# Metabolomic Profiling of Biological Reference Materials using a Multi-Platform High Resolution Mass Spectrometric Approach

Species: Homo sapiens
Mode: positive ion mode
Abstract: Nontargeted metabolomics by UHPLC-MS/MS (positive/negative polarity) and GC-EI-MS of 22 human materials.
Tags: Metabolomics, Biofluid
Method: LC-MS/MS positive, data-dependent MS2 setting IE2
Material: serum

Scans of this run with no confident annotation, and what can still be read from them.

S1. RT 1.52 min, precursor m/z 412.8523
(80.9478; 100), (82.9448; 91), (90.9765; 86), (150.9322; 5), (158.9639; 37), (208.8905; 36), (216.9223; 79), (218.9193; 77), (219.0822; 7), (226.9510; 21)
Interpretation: Likely inorganic or metal-containing ion. Confidence 0.80.

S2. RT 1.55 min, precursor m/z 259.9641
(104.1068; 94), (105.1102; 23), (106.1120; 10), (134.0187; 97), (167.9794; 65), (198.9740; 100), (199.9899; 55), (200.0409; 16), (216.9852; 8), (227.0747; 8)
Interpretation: No annotation.

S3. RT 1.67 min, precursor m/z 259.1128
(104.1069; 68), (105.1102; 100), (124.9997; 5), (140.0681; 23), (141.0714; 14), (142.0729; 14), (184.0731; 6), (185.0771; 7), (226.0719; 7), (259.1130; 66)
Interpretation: Best ion formula, uncertain: C8H21NO6P+. What was isolated is the M+1 isotope of that ion.

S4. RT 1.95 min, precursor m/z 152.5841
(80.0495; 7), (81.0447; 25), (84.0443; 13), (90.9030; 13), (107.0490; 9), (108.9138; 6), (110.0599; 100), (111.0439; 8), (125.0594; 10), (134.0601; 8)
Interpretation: Not annotated.

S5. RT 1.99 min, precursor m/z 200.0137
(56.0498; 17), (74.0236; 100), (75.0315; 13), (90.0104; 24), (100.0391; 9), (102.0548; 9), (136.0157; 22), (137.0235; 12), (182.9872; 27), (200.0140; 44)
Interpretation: Precursor loses NH3 to 182.9872. Low-mass fragments fit 100.0391 C4H6NO2+, 74.0236 C2H4NO2+. Formula candidates: C4H11NO4PS+ 0.82.

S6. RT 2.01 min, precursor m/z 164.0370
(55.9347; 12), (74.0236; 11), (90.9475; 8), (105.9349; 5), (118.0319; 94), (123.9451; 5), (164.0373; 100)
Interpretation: Precursor loses CH2O2 to 118.0319. Ion C5H10NO3S+, likely [M+H]+ of C5H9NO3S; structure open. A better scan would help confirm this. Confidence 0.91.
Possible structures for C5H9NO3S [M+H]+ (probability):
- 1-oxo-1,4-thiazinane-3-carboxylic acid, O=C(O)C1C[S+]([O-])CCN1 0.16
- Tiopronin, CC(S)C(=O)NCC(=O)O 0.14
- other 0.70

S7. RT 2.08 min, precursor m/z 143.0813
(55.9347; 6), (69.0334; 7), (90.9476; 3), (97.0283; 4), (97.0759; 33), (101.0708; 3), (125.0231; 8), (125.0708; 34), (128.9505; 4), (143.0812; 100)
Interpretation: Precursor loses H2O to 125.0708, CH2O2 to 97.0759. Peaks explained: 125.0708 C6H9N2O+, 97.0759 C5H9N2+, 69.0334 C4H5O+. Ion C6H11N2O2+, likely [M+H]+ of C6H10N2O2; structure open. Confidence 0.89.
Possible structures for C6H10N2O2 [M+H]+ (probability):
- [5-(hydrazinylmethyl)furan-2-yl]methanol, NNCc1ccc(CO)o1 0.09
- 1-(1-methylimidazol-4-yl)ethane-1,2-diol, Cn1cnc(C(O)CO)c1 0.09
- other 0.82

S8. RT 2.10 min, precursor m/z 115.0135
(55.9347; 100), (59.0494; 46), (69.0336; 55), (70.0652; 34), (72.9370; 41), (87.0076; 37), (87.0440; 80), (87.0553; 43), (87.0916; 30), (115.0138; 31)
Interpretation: Best ion formula, uncertain: C3H3N2O3+. Much of the strong signal is not assigned to this ion.

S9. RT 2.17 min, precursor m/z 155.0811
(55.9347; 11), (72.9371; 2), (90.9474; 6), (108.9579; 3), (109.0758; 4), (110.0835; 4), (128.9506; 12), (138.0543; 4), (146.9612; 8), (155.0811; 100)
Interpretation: Precursor loses NH3 to 138.0543, CH2O2 to 109.0758. Fragments: 138.0543 C7H8NO2+, 109.0758 C6H9N2+. Ion C7H11N2O2+, likely [M+H]+ of C7H10N2O2; structure open.

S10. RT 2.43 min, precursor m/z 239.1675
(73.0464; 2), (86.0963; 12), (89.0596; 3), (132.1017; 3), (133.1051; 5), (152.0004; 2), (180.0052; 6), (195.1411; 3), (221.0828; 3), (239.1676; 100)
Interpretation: Unknown.

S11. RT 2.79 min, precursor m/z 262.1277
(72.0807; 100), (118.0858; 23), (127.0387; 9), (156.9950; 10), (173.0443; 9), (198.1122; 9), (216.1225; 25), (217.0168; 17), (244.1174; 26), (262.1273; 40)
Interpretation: Precursor loses H2O to 244.1174, CH2O2 to 216.1225. Best ion formula, uncertain: C11H20NO6+. A better scan would help confirm this. Confidence 0.68.

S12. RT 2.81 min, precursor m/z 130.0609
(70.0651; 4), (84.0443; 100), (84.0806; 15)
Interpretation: Composition C4H8N3O2+; not identified further.

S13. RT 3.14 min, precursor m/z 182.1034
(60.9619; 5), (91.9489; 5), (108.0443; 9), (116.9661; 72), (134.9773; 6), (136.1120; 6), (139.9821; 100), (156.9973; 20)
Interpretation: Low-mass fragments fit 136.1120 C9H14N+, 108.0443 C6H6NO+.

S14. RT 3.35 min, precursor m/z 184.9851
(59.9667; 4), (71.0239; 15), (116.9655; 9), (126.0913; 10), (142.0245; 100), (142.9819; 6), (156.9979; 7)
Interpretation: No annotation.

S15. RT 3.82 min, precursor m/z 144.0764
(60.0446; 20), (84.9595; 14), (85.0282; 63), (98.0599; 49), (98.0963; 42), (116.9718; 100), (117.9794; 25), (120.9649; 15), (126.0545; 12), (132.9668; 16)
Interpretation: Best ion formula, uncertain: C5H10N3O2+.

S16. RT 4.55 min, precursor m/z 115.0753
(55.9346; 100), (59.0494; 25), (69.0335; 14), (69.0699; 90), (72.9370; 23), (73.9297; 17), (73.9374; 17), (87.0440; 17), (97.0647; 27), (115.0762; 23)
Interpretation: Precursor loses H2O to 97.0647, C2H4 to 87.0440, CH2O2 to 69.0699, C2H6O to 69.0335. Ion C6H11O2+, likely [M+H]+ of C6H10O2; structure open.

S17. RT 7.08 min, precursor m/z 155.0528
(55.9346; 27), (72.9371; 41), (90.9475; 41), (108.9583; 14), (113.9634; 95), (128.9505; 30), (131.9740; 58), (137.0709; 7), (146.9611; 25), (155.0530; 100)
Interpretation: Likely inorganic or metal-containing ion. Confidence 0.80.

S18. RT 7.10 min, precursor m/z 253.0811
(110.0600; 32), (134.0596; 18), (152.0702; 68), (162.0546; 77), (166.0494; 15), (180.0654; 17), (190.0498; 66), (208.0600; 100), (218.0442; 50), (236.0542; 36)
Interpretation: Precursor loses NH3 to 236.0542, H2O + NH3 to 218.0442, CH3NO to 208.0600. Peaks explained: 208.0600 C10H10NO4+, 162.0546 C9H8NO2+, 152.0702 C8H10NO2+. Tentatively 5-Hydroxy-N-formylkynurenine, NC(CC(=O)c1cc(O)ccc1NC=O)C(=O)O (C11H12N2O5, [M+H]+). Confidence 0.67.
Possible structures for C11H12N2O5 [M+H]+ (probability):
- 5-Hydroxy-N-formylkynurenine, NC(CC(=O)c1cc(O)ccc1NC=O)C(=O)O 0.67
- 4-(2-amino-5-hydroxyphenyl)-2-formamido-4-oxobutanoic acid, Nc1ccc(O)cc1C(=O)CC(NC=O)C(=O)O 0.05
- other 0.28

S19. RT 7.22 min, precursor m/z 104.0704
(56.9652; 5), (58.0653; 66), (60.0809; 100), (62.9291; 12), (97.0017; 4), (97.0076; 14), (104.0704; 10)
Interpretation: Precursor loses CO2 to 60.0809, CH2O2 to 58.0653. Main product ions: 60.0809 C3H10N+, 58.0653 C3H8N+. Ion C4H10NO2+, likely [M+H]+ of C4H9NO2; structure open. Confidence 0.72.

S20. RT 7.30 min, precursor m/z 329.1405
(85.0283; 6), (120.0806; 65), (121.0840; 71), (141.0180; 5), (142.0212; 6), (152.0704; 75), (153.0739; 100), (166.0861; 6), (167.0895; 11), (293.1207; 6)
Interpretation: Best ion formula, uncertain: C15H22NO7+. What was isolated is the M+1 isotope of that ion.

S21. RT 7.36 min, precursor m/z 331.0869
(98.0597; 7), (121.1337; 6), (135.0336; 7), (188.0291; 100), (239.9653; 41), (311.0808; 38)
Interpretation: Precursor loses HF to 311.0808. Low-mass fragments fit 98.0597 C5H8NO+.

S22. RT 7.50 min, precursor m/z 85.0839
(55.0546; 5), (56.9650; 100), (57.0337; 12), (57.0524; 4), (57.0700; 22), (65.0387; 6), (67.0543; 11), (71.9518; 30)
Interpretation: Composition C5H10N+; not identified further. What was isolated is the M+1 isotope of that ion.

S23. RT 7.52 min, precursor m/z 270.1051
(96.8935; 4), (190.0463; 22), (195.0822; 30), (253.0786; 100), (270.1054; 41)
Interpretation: Precursor loses NH3 to 253.0786. Formula candidates: C15H16N3S+ 0.79; C14H18ClFNO+ 0.10. The first would be C15H15N3S as [M+H]+.

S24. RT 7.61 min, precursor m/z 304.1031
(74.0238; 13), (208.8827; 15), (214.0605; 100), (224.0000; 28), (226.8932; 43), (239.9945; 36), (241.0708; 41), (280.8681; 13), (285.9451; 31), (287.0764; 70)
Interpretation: Precursor loses NH3 to 287.0764. Best ion formula, uncertain: C13H14N5O4+. A better scan would help confirm this. Confidence 0.71.

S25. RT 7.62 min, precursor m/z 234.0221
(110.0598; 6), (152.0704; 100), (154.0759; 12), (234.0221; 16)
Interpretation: No annotation.

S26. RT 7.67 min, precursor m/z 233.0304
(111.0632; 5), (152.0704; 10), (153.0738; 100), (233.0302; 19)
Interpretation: Precursor loses SO3 to 153.0738. Composition C8H10NO5S+; not identified further. What was isolated is the M+1 isotope of that ion.

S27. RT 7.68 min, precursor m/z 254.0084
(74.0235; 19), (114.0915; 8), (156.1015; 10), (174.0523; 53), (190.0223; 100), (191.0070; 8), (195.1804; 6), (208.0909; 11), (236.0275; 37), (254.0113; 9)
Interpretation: Precursor loses SO3 to 174.0523. Composition C8H9NNaO5S+; not identified further. Another ion of the same compound would help confirm this.

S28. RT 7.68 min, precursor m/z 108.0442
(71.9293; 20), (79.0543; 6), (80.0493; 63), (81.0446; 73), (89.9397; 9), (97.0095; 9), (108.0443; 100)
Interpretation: Precursor loses CO to 80.0493. Composition C6H6NO+; not identified further. Possibly formed in the source.

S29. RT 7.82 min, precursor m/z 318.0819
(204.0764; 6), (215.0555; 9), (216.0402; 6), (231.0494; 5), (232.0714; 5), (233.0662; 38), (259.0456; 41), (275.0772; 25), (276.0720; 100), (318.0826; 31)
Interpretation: Precursor loses C2H2O to 276.0720, HNCO to 275.0772.

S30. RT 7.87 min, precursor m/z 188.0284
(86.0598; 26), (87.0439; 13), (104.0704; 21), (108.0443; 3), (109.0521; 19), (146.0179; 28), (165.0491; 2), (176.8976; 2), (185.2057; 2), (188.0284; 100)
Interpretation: Precursor loses C2H2O to 146.0179.

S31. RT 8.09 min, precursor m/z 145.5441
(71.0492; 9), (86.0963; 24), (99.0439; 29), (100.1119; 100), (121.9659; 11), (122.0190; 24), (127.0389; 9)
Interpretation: Unassigned.

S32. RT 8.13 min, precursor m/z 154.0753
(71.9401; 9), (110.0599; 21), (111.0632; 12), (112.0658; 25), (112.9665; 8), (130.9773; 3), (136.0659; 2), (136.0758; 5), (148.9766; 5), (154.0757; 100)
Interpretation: Precursor loses C2H2O to 112.0658. Low-mass fragments fit 110.0599 C6H8NO+.

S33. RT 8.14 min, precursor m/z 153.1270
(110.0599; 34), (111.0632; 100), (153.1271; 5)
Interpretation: Best ion formula, uncertain: C10H17O+.

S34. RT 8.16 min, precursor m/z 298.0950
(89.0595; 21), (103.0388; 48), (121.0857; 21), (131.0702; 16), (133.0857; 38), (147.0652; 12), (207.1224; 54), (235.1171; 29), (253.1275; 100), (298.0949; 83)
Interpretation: Low-mass fragments fit 133.0857 C6H13O3+, 121.0857 C5H13O3+, 103.0388 C4H7O3+. Often a marker: 133.0857 (polyethylene glycol unit); isomers are possible.
